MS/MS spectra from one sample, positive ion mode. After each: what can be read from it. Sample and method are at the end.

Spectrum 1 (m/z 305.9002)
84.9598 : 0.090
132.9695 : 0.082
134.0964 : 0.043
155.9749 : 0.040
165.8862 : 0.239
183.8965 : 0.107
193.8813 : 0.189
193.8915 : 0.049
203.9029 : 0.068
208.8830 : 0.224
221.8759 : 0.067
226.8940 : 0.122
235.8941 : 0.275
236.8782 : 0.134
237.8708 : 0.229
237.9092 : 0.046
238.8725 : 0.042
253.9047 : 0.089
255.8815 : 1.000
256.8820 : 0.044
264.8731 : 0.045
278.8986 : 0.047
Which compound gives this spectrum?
Reads as inorganic or metal-containing ion. (p = 0.65). Energy setting: 30.

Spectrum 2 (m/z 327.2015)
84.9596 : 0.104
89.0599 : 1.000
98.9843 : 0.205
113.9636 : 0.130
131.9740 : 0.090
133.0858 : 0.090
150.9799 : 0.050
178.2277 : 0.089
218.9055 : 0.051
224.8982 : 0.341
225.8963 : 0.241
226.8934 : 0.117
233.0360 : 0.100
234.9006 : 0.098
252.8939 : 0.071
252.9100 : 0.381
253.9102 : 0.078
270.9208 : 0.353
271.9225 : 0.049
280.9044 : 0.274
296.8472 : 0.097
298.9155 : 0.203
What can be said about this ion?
Tentatively heptaethylene glycol, OCCOCCOCCOCCOCCOCCOCCO (C14H30O8, [M+H]+). Much of the strong signal is not assigned to this ion. Energy setting: 40.

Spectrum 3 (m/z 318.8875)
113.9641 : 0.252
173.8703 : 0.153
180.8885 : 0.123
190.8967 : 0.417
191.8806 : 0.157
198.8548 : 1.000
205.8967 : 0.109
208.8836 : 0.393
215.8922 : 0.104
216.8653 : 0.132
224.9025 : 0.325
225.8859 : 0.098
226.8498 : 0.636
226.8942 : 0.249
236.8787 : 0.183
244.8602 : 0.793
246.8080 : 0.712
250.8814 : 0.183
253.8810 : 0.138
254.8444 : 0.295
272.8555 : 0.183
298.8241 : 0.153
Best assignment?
Reads as inorganic or metal-containing ion. (p = 0.80). Energy setting: 40.

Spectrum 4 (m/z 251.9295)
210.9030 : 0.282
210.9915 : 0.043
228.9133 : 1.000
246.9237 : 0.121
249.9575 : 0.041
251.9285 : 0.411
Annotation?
Reads as inorganic or metal-containing ion. (p = 0.80). Energy setting: 10.

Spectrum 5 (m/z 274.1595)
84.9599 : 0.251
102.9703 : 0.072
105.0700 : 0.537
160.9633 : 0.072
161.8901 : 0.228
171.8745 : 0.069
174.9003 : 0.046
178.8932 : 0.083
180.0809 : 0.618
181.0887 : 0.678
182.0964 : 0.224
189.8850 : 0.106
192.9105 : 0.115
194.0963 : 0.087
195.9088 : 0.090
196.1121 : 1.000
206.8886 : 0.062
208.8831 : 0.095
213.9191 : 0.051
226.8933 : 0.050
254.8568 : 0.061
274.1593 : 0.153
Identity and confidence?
Losses from the precursor: C6H6 to 196.1121. Formula candidates: C20H20N+ 0.94. If right, neutral C20H19N, [M+H]+. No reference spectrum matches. Energy setting: 40.

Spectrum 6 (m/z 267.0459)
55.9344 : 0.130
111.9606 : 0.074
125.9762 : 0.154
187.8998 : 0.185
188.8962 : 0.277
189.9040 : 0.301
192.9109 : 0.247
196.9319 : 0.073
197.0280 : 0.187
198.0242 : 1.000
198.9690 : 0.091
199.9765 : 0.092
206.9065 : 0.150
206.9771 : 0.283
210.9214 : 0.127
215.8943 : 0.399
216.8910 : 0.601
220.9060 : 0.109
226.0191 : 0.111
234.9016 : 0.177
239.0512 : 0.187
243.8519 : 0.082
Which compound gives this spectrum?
Reads as inorganic or metal-containing ion. (p = 0.80). Energy setting: 40.

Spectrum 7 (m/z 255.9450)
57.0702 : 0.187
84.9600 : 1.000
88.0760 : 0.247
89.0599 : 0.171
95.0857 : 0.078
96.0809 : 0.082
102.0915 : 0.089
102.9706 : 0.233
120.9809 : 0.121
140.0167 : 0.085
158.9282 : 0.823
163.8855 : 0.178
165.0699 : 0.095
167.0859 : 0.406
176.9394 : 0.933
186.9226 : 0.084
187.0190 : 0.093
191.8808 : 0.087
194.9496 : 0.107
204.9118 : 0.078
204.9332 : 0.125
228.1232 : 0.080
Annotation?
Reads as inorganic or metal-containing ion. A better scan would help confirm this. (p = 0.78). Energy setting: 40.

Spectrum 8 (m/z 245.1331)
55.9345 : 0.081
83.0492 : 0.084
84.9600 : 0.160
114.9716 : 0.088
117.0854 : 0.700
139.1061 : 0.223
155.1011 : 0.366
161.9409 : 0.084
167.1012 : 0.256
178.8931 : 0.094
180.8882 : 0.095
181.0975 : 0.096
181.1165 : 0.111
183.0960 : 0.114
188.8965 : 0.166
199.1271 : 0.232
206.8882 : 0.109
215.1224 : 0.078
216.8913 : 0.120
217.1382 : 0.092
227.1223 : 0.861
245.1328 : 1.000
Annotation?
Losses from the precursor: H2O to 227.1223, CO to 217.1382, CH2O2 to 199.1271, CH2O2 + H2O to 181.1165. Fragments with one fitting formula: 83.0492 C5H7O+. No formula scored well. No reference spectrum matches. Energy setting: 40.

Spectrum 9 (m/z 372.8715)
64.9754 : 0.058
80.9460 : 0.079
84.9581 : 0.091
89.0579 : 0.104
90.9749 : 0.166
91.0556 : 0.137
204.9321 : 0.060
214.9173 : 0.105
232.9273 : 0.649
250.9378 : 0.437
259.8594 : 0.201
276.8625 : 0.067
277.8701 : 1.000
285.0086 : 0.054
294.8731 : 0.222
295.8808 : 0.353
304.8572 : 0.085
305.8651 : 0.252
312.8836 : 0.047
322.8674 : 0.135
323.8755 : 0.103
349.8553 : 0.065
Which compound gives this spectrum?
Reads as inorganic or metal-containing ion. (p = 0.80). Energy setting: 30.

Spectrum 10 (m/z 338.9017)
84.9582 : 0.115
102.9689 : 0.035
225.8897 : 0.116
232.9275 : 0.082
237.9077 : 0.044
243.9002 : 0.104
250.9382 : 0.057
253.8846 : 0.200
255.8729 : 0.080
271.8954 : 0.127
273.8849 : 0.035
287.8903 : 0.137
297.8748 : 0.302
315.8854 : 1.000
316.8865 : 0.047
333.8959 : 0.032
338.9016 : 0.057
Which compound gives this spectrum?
Reads as inorganic or metal-containing ion. (p = 0.80). Energy setting: 30.

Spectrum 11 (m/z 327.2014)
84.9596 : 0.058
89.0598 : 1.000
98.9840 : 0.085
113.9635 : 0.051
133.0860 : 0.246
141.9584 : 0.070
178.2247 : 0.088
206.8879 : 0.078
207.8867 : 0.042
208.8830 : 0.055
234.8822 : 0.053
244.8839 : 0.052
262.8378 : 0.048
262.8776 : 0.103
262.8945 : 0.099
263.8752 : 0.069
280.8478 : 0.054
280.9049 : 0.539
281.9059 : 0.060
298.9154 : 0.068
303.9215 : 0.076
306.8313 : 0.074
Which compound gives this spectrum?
Tentatively heptaethylene glycol, OCCOCCOCCOCCOCCOCCOCCO (C14H30O8, [M+H]+). A better scan would help confirm this. (p = 0.58). Energy setting: 30.
Ranked candidates for C14H30O8 [M+H]+: 58% heptaethylene glycol, OCCOCCOCCOCCOCCOCCOCCO; 42% something else

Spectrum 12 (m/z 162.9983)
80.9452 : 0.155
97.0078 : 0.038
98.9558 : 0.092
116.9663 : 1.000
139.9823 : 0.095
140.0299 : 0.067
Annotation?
Reads as inorganic or metal-containing ion. (p = 0.80). Energy setting: 50.

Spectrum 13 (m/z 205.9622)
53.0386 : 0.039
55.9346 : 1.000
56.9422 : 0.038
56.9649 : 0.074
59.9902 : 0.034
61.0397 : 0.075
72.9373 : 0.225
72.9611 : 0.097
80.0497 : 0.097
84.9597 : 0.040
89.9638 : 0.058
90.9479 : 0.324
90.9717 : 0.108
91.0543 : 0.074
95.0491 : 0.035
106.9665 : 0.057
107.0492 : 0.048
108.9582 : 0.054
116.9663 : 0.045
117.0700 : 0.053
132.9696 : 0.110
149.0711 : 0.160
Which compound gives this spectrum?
Reads as inorganic or metal-containing ion. (p = 0.80). Energy setting: 60.

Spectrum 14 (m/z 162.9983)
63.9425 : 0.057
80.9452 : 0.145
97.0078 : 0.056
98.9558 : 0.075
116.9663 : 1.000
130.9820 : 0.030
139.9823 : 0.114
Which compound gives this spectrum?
Reads as inorganic or metal-containing ion. (p = 0.80). Energy setting: 60.

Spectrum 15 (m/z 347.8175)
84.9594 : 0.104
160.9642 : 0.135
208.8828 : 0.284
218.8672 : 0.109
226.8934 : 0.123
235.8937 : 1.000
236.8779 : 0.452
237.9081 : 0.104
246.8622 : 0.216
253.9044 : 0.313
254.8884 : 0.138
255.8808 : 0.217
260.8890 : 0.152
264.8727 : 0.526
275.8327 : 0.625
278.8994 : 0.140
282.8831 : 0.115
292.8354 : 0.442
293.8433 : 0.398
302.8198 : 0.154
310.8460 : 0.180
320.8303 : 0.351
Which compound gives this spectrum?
Reads as inorganic or metal-containing ion. (p = 0.80). Energy setting: 30.

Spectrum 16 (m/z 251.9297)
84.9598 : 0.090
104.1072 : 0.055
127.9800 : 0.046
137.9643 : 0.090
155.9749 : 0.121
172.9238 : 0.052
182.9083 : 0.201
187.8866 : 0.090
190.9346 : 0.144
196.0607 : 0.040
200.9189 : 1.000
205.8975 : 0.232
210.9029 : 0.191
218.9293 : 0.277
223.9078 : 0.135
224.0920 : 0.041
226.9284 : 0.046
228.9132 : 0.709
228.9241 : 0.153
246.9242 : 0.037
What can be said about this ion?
Reads as inorganic or metal-containing ion. (p = 0.80). Energy setting: 30.

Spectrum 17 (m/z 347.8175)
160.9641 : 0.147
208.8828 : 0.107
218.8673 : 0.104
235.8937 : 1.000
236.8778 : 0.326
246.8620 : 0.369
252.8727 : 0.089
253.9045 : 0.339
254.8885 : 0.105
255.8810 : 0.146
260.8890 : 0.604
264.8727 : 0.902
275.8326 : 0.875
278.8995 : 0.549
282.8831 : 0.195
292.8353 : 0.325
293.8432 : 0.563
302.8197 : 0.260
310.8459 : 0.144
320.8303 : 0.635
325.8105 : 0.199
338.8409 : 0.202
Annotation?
Reads as inorganic or metal-containing ion. (p = 0.80). Energy setting: 25.

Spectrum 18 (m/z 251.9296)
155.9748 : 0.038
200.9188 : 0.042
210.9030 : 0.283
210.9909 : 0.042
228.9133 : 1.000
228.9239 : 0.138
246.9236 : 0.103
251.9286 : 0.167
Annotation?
Reads as inorganic or metal-containing ion. (p = 0.80). Energy setting: 15.

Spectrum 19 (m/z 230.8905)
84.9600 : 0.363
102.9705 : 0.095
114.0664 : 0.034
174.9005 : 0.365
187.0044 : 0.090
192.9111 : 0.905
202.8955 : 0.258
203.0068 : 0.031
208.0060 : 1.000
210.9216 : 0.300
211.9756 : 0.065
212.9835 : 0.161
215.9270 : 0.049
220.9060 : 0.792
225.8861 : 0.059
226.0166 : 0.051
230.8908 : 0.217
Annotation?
Reads as inorganic or metal-containing ion. A better scan would help confirm this. (p = 0.78). Energy setting: 15.

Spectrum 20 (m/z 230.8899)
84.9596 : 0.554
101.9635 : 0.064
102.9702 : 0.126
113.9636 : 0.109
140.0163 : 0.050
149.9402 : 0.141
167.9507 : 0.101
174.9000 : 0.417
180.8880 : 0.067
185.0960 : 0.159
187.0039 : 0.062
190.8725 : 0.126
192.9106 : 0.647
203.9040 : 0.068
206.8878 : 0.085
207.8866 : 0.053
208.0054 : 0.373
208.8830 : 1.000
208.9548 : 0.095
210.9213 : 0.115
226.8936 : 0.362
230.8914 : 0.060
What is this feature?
Best ion formula, uncertain: C4HBrNaO5+. Much of the strong signal is not assigned to this ion. Energy setting: 25.

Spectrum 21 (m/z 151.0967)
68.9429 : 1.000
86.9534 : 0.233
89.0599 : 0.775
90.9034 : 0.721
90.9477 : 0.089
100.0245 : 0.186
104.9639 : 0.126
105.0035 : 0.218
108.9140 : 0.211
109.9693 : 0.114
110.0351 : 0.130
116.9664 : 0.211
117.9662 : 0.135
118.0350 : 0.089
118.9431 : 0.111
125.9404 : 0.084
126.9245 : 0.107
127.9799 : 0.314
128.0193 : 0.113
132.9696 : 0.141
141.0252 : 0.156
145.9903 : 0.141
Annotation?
C6H15O4+; most likely C6H14O4 as [M+H]+. No structure assigned. Much of the strong signal is not assigned to this ion. Energy setting: 30.

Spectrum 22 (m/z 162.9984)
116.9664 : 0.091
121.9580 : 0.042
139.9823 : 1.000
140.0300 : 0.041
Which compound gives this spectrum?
Reads as inorganic or metal-containing ion. (p = 0.80). Energy setting: 15.

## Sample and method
Source given for the study: Homo sapiens
Data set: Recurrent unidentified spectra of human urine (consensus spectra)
